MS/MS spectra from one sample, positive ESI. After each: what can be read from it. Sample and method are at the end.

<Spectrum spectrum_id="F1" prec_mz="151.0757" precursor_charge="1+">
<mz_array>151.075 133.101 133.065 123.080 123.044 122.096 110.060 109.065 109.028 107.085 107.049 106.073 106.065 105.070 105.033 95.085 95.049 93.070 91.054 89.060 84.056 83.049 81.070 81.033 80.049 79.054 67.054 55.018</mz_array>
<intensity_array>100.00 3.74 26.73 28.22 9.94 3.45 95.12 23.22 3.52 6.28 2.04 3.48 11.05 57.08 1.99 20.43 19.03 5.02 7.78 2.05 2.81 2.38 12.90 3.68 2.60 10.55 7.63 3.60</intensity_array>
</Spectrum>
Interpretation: Composition C9H11O2+; not identified further. Confidence 1.00. RT 2.8 min.
Assigned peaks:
- m/z 67.054 C5H7+ (loss of C4H4O2)
- m/z 79.054 C6H7+ (loss of C3H4O2)
- m/z 81.070 C6H9+ (loss of C3H2O2)
- m/z 91.054 C7H7+ (loss of C2H4O2)
- m/z 93.070 C7H9+ (loss of C2H2O2)
- m/z 95.049 C6H7O+ (loss of C3H4O)
- m/z 95.085 C7H11+ (loss of C2O2)
- m/z 105.070 C8H9+ (loss of CH2O2)
- m/z 107.085 C8H11+ (loss of CO2)
- m/z 109.065 C7H9O+ (loss of C2H2O)
- m/z 123.044 C7H7O2+ (loss of C2H4)
- m/z 123.080 C8H11O+ (loss of CO)
- m/z 133.065 C9H9O+ (loss of H2O)
- m/z 151.075 precursor

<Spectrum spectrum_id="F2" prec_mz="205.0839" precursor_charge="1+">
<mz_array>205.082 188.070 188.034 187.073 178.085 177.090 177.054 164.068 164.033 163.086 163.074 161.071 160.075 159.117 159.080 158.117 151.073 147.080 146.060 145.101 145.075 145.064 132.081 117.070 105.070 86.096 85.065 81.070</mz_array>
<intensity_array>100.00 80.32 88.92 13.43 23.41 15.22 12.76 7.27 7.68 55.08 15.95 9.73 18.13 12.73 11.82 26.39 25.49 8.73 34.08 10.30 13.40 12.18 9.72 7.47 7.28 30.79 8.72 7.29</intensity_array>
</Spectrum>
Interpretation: Precursor loses H2O to 187.073, CO to 177.090, C2H4 to 177.054, C2H2O to 163.074. By mass alone: 163.086 C9H11N2O+, 160.075 C10H10NO+, 147.080 C10H11O+, 145.101 C11H13+, 145.075 C9H9N2+, 145.064 C10H9O+, 132.081 C9H10N+, 117.070 C9H9+, 105.070 C8H9+, 86.096 C5H12N+, 85.065 C5H9O+, 81.070 C6H9+. No confident formula. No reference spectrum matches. RT 2.8 min.

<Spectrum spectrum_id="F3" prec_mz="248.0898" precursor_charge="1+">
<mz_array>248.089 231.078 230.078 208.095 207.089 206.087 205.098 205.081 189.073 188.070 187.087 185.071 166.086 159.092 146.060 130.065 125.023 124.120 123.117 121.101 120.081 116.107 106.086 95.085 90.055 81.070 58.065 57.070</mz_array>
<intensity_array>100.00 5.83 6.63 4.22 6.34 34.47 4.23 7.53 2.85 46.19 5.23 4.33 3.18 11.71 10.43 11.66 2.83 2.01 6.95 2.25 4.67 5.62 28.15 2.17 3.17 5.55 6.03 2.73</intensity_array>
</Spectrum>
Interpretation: Likely formula C11H15NO4 ([M+Na]+, ion C11H15NNaO4+). This scan alone may not settle the call. Confidence 0.70. RT 2.9 min.
Assigned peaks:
- m/z 57.070 C4H9+ (loss of C7H6NNaO4)
- m/z 58.065 C3H8N+ (loss of C8H7NaO4)
- m/z 81.070 C6H9+ (loss of C5H6NNaO4)
- m/z 90.055 C3H8NO2+ (loss of C8H7NaO2)
- m/z 95.085 C7H11+ (loss of C4H4NNaO4)
- m/z 106.086 C4H12NO2+ (loss of C7H3NaO2)
- m/z 120.081 C8H10N+ (loss of C3H5NaO4)
- m/z 121.101 C9H13+ (loss of C2H2NNaO4)
- m/z 123.117 C9H15+ (loss of C2NNaO4)
- m/z 125.023 C6H5O3+ (loss of C5H10NNaO)
- m/z 130.065 C9H8N+ (loss of C2H7NaO4)
- m/z 146.060 C9H8NO+ (loss of C2H7NaO3)
- m/z 166.086 C9H12NO2+ (loss of C2H3NaO2)
- m/z 188.070 C11H10NO2+ (loss of H5NaO2)
- m/z 230.078 C11H13NNaO3+ (loss of H2O)
- m/z 248.089 precursor

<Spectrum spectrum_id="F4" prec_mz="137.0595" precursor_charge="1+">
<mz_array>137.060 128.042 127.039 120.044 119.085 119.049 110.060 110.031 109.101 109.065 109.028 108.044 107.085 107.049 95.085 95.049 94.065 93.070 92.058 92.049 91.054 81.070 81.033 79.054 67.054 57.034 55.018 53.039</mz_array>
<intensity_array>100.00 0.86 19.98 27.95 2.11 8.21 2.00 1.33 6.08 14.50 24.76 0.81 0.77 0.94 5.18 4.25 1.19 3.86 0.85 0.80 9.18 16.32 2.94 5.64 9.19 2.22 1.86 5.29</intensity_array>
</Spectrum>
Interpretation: Composition C8H9O2+; not identified further. Confidence 1.00. RT 2.9 min.
Assigned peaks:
- m/z 53.039 C4H5+ (loss of C4H4O2)
- m/z 55.018 C3H3O+ (loss of C5H6O)
- m/z 57.034 C3H5O+ (loss of C5H4O)
- m/z 67.054 C5H7+ (loss of C3H2O2)
- m/z 79.054 C6H7+ (loss of C2H2O2)
- m/z 81.033 C5H5O+ (loss of C3H4O)
- m/z 81.070 C6H9+ (loss of C2O2)
- m/z 91.054 C7H7+ (loss of CH2O2)
- m/z 93.070 C7H9+ (loss of CO2)
- m/z 95.049 C6H7O+ (loss of C2H2O)
- m/z 109.028 C6H5O2+ (loss of C2H4)
- m/z 109.065 C7H9O+ (loss of CO)
- m/z 119.049 C8H7O+ (loss of H2O)
- m/z 137.060 precursor
Chance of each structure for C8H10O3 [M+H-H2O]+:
- Hydroxytyrosol, OCCc1ccc(O)c(O)c1 0.12
- something else 0.88

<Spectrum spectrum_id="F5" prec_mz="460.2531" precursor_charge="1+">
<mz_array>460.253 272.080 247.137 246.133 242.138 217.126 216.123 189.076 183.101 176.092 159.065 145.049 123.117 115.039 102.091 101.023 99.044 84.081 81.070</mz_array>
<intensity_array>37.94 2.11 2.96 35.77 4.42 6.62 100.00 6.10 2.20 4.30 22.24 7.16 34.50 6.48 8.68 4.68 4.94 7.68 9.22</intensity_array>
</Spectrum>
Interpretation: Tentative composition C22H38NO9+. Confidence 0.87. RT 2.9 min.
Assigned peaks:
- m/z 81.070 C6H9+
- m/z 84.081 C5H10N+
- m/z 99.044 C5H7O2+
- m/z 101.023 C4H5O3+
- m/z 102.091 C5H12NO+
- m/z 115.039 C5H7O3+
- m/z 123.117 C9H15+
- m/z 145.049 C6H9O4+
- m/z 159.065 C7H11O4+
- m/z 176.092 C7H14NO4+
- m/z 189.076 C8H13O5+
- m/z 216.123 C10H18NO4+
- m/z 242.138 C12H20NO4+
- m/z 246.133 C11H20NO5+
- m/z 460.253 precursor

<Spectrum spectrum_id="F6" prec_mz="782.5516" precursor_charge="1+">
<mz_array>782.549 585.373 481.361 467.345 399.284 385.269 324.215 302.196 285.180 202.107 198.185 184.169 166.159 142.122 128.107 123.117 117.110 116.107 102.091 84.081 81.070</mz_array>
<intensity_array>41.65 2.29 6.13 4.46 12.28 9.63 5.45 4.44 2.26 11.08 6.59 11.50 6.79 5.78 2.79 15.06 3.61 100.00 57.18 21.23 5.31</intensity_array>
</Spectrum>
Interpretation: By mass alone: 166.159 C11H20N+, 142.122 C8H16NO+, 123.117 C9H15+, 116.107 C6H14NO+, 102.091 C5H12NO+, 84.081 C5H10N+, 81.070 C6H9+. No confident formula. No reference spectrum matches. RT 2.9 min.

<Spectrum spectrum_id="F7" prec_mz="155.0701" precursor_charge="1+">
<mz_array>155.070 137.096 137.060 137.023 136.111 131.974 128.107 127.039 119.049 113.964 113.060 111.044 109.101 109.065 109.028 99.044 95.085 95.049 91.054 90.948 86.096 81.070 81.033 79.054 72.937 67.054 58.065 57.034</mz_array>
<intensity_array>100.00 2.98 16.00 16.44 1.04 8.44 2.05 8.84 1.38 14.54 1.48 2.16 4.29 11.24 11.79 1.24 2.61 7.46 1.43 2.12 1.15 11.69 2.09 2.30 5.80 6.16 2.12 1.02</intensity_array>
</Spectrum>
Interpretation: Tentative composition C8H11O3+. Confidence 0.59. RT 3.0 min.
Assigned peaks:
- m/z 57.034 C3H5O+ (loss of C5H6O2)
- m/z 67.054 C5H7+ (loss of C3H4O3)
- m/z 79.054 C6H7+ (loss of C2H4O3)
- m/z 81.033 C5H5O+ (loss of C3H6O2)
- m/z 81.070 C6H9+ (loss of C2H2O3)
- m/z 91.054 C7H7+ (loss of CH2O2 + H2O)
- m/z 95.049 C6H7O+ (loss of C2H4O2)
- m/z 99.044 C5H7O2+ (loss of C3H4O)
- m/z 109.028 C6H5O2+ (loss of C2H6O)
- m/z 109.065 C7H9O+ (loss of CH2O2)
- m/z 111.044 C6H7O2+ (loss of C2H4O)
- m/z 113.060 C6H9O2+ (loss of C2H2O)
- m/z 119.049 C8H7O+ (loss of 2 H2O)
- m/z 127.039 C6H7O3+ (loss of C2H4)
- m/z 137.060 C8H9O2+ (loss of H2O)
- m/z 155.070 precursor

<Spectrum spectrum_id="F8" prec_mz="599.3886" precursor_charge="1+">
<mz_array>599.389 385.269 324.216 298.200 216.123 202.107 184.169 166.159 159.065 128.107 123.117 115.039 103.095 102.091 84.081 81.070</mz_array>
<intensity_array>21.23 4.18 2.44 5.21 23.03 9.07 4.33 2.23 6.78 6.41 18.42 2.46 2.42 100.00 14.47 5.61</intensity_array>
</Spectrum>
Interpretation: By mass alone: 159.065 C7H11O4+, 128.107 C7H14NO+, 123.117 C9H15+, 102.091 C5H12NO+, 84.081 C5H10N+, 81.070 C6H9+. Formula candidates: C31H55N2O9+ (score 0.44, explains 97%). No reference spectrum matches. RT 3.0 min.

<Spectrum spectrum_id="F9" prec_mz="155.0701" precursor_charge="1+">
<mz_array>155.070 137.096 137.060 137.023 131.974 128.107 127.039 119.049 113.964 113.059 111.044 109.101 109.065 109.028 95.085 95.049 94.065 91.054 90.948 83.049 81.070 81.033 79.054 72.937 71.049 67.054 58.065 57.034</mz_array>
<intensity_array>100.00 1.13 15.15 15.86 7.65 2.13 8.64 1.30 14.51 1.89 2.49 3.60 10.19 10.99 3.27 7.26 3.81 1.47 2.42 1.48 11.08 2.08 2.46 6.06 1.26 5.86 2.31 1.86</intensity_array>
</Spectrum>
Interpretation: Likely formula C8H10O3 ([M+H]+, ion C8H11O3+). Confidence 0.79. RT 3.2 min.
Assigned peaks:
- m/z 57.034 C3H5O+ (loss of C5H6O2)
- m/z 67.054 C5H7+ (loss of C3H4O3)
- m/z 71.049 C4H7O+ (loss of C4H4O2)
- m/z 79.054 C6H7+ (loss of C2H4O3)
- m/z 81.033 C5H5O+ (loss of C3H6O2)
- m/z 81.070 C6H9+ (loss of C2H2O3)
- m/z 83.049 C5H7O+ (loss of C3H4O2)
- m/z 91.054 C7H7+ (loss of CH2O2 + H2O)
- m/z 95.049 C6H7O+ (loss of C2H4O2)
- m/z 109.028 C6H5O2+ (loss of C2H6O)
- m/z 109.065 C7H9O+ (loss of CH2O2)
- m/z 111.044 C6H7O2+ (loss of C2H4O)
- m/z 113.059 C6H9O2+ (loss of C2H2O)
- m/z 119.049 C8H7O+ (loss of 2 H2O)
- m/z 127.039 C6H7O3+ (loss of C2H4)
- m/z 137.060 C8H9O2+ (loss of H2O)
- m/z 155.070 precursor

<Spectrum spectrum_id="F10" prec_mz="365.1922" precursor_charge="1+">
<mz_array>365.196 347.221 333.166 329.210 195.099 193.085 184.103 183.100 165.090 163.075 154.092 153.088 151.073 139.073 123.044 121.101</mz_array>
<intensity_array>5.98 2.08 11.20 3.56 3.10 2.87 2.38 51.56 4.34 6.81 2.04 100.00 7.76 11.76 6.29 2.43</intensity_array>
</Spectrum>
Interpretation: Tentative composition C18H30NaO6+. This scan alone may not settle the call. Confidence 0.81. RT 3.2 min.
Assigned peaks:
- m/z 123.044 C7H7O2+
- m/z 139.073 C6H12NaO2+
- m/z 151.073 C7H12NaO2+
- m/z 153.088 C7H14NaO2+
- m/z 163.075 C10H11O2+
- m/z 165.090 C10H13O2+
- m/z 183.100 C8H16NaO3+ (loss of C10H14O3)
- m/z 333.166 C17H26NaO5+ (loss of CH4O)
- m/z 365.196 precursor

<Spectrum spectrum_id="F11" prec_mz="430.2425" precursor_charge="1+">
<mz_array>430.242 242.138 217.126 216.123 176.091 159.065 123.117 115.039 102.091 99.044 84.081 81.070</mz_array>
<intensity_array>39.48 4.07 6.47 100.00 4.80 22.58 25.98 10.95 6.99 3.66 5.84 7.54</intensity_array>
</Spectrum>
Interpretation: Likely COC(=O)CCC(=O)OCCN1C(C)(C)CC(OC(=O)CCC(=O)OC)CC1(C)C (C21H35NO8, [M+H]+). Confidence 0.78. RT 3.3 min.
Assigned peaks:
- m/z 81.070 C6H9+
- m/z 84.081 C5H10N+ tetrahydropyridinium (piperidine type)
- m/z 102.091 C5H12NO+
- m/z 115.039 C5H7O3+ (*C(=O)CCC(=O)OC)
- m/z 123.117 C9H15+
- m/z 159.065 C7H11O4+ (*CCOC(=O)CCC(=O)OC)
- m/z 176.091 C7H14NO4+
- m/z 216.123 C10H18NO4+
- m/z 242.138 C12H20NO4+ (loss of C9H16O4)
- m/z 430.242 precursor
Chance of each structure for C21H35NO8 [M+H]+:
- COC(=O)CCC(=O)OCCN1C(C)(C)CC(OC(=O)CCC(=O)OC)CC1(C)C 0.78
- something else 0.22

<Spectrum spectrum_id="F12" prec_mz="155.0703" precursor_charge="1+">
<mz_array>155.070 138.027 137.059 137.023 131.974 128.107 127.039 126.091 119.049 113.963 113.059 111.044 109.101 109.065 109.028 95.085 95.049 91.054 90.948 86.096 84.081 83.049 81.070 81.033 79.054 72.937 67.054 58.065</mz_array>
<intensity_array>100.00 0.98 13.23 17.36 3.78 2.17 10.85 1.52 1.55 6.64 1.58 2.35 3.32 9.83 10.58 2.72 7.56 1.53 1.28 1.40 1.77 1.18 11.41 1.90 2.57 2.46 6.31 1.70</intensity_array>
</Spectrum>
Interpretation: Precursor loses H2O to 137.059, C2H4 to 127.039, C2H6O to 109.028, C2H2O3 to 81.070. By mass alone: 127.039 C6H7O3+, 113.059 C6H9O2+, 111.044 C6H7O2+, 109.065 C7H9O+, 109.028 C6H5O2+, 95.085 C7H11+, 95.049 C6H7O+, 91.054 C7H7+, 83.049 C5H7O+, 81.070 C6H9+, 81.033 C5H5O+, 79.054 C6H7+, 67.054 C5H7+. No confident formula. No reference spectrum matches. RT 3.4 min.

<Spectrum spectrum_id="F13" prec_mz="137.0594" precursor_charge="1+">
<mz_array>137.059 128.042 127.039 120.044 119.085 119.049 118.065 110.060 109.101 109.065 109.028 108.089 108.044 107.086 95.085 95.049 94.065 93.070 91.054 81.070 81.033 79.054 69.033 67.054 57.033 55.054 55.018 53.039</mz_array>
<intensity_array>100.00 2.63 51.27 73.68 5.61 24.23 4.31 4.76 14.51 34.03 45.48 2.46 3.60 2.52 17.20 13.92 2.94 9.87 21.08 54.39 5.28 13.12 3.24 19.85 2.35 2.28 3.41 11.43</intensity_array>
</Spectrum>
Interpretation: Composition C8H9O2+; not identified further. Confidence 1.00. RT 3.4 min.
Assigned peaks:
- m/z 53.039 C4H5+ (loss of C4H4O2)
- m/z 55.018 C3H3O+ (loss of C5H6O)
- m/z 67.054 C5H7+ (loss of C3H2O2)
- m/z 69.033 C4H5O+ (loss of C4H4O)
- m/z 79.054 C6H7+ (loss of C2H2O2)
- m/z 81.033 C5H5O+ (loss of C3H4O)
- m/z 81.070 C6H9+ (loss of C2O2)
- m/z 91.054 C7H7+ (loss of CH2O2)
- m/z 93.070 C7H9+ (loss of CO2)
- m/z 95.049 C6H7O+ (loss of C2H2O)
- m/z 109.028 C6H5O2+ (loss of C2H4)
- m/z 109.065 C7H9O+ (loss of CO)
- m/z 119.049 C8H7O+ (loss of H2O)
- m/z 137.059 precursor

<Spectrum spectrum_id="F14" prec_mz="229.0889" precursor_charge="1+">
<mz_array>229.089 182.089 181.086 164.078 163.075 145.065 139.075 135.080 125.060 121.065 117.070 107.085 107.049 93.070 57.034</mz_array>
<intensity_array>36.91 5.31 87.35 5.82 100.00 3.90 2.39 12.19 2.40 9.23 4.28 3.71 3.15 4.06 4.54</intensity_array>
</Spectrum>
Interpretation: Likely formula C11H16O3S ([M+H]+, ion C11H17O3S+). Confidence 0.86. RT 3.4 min.
Assigned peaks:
- m/z 57.034 C3H5O+ (loss of C8H12O2S)
- m/z 93.070 C7H9+ (loss of C4H8O3S)
- m/z 117.070 C9H9+ (loss of C2H8O3S)
- m/z 121.065 C8H9O+ (loss of C3H8O2S)
- m/z 135.080 C9H11O+ (loss of C2H6O2S)
- m/z 163.075 C10H11O2+ (loss of CH6OS)
- m/z 181.086 C10H13O3+ (loss of CH4S)
- m/z 229.089 precursor

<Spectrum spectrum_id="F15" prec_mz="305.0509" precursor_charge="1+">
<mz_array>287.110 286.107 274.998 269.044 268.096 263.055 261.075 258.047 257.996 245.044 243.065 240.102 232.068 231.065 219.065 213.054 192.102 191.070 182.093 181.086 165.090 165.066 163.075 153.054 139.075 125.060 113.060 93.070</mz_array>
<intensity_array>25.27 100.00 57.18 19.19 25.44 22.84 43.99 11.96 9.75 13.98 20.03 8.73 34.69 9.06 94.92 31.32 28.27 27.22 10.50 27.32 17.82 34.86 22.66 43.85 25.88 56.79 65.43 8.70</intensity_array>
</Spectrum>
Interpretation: By mass alone: 113.060 C6H9O2+, 93.070 C7H9+. No confident formula. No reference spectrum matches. RT 3.5 min.

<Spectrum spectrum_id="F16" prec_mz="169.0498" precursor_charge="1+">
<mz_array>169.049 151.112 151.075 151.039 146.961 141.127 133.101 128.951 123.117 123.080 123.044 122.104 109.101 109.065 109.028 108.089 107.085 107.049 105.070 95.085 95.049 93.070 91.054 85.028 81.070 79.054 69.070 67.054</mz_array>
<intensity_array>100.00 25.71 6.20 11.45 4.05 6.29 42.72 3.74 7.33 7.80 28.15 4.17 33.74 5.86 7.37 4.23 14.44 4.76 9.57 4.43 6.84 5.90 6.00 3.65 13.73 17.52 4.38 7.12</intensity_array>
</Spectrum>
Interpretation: Likely formula C8H8O4 ([M+H]+, ion C8H9O4+). RT 3.7 min.

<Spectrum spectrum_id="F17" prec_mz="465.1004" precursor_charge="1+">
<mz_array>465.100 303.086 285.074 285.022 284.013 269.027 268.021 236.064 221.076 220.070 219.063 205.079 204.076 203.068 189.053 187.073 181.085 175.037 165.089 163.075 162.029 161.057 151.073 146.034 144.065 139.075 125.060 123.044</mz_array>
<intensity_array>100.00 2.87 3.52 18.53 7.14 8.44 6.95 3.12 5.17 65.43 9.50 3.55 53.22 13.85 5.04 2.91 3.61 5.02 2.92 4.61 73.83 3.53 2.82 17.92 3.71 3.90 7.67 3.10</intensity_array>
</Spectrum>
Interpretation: By mass alone: 144.065 C6H10NO3+, 125.060 C7H9O2+. No confident formula. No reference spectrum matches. RT 3.7 min.

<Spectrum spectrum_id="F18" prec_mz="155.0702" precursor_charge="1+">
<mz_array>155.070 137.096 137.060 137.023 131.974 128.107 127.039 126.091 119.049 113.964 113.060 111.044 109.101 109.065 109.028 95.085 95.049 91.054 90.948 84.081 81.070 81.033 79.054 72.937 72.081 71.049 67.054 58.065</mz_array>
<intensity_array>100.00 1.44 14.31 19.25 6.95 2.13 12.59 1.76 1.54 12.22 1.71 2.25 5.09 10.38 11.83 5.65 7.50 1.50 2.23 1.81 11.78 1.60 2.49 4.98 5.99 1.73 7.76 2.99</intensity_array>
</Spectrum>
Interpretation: Composition C8H11O3+; not identified further. May be an in-source fragment. Confidence 0.98. RT 3.7 min.
Assigned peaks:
- m/z 67.054 C5H7+ (loss of C3H4O3)
- m/z 71.049 C4H7O+ (loss of C4H4O2)
- m/z 79.054 C6H7+ (loss of C2H4O3)
- m/z 81.033 C5H5O+ (loss of C3H6O2)
- m/z 81.070 C6H9+ (loss of C2H2O3)
- m/z 91.054 C7H7+ (loss of CH2O2 + H2O)
- m/z 95.049 C6H7O+ (loss of C2H4O2)
- m/z 109.028 C6H5O2+ (loss of C2H6O)
- m/z 109.065 C7H9O+ (loss of CH2O2)
- m/z 111.044 C6H7O2+ (loss of C2H4O)
- m/z 113.060 C6H9O2+ (loss of C2H2O)
- m/z 119.049 C8H7O+ (loss of 2 H2O)
- m/z 127.039 C6H7O3+ (loss of C2H4)
- m/z 137.060 C8H9O2+ (loss of H2O)
- m/z 155.070 precursor

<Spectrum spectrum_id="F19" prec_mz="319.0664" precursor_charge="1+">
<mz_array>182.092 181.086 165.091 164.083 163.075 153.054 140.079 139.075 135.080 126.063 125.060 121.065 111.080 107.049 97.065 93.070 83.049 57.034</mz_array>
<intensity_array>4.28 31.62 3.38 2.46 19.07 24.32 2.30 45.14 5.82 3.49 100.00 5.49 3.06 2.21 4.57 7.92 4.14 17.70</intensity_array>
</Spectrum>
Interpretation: By mass alone: 153.054 C8H9O3+, 125.060 C7H9O2+, 93.070 C7H9+, 57.034 C3H5O+. Formula candidates: C12H15O10+ (score 0.24, explains 89%). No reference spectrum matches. RT 3.8 min.

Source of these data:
Organism or sample type: Alternaria
Acquired on: Q Exactive
Method: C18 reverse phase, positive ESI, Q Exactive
Extract: ethyl acetate
Time: 3 weeks
Material: fungal culture extract
Title: Chemical and Genetic Fungal Diversity
Tags: LCMS, ALTERNARIA
Repository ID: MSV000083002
